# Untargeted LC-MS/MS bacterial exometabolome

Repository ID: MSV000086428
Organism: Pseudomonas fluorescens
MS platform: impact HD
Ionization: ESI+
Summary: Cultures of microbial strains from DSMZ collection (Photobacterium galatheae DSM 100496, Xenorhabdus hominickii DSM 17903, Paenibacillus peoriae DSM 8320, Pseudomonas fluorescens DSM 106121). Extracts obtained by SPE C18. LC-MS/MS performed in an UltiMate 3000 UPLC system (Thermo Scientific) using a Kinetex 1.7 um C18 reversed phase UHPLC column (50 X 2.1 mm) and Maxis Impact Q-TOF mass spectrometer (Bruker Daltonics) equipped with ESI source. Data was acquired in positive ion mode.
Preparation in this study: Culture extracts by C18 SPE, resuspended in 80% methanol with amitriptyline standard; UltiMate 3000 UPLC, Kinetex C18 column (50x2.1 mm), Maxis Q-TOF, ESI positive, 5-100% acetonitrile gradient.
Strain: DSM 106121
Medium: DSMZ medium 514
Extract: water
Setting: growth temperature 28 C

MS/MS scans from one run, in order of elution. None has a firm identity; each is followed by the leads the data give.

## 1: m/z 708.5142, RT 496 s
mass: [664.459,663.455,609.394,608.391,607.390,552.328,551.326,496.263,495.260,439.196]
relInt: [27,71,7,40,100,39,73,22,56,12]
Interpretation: Precursor loses C2H7N to 663.455. Formula candidates: C37H75NO9P+ 0.10.

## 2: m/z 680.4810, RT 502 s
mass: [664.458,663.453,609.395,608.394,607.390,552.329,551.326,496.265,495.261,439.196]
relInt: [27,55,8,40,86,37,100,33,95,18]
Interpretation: Ion formula probably C42H67NO4P+. Likely class: Organic phosphoric acids and derivatives. (p = 0.74).
Peaks: 663.453 C42H64O4P+ loss of NH3 | 607.390 C38H56O4P+ loss of C4H11N | 551.326 C34H48O4P+

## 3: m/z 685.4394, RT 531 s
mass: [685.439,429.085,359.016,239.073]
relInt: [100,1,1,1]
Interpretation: Ion formula probably C42H63NaO4P+. Another ion of the same compound would help confirm this.
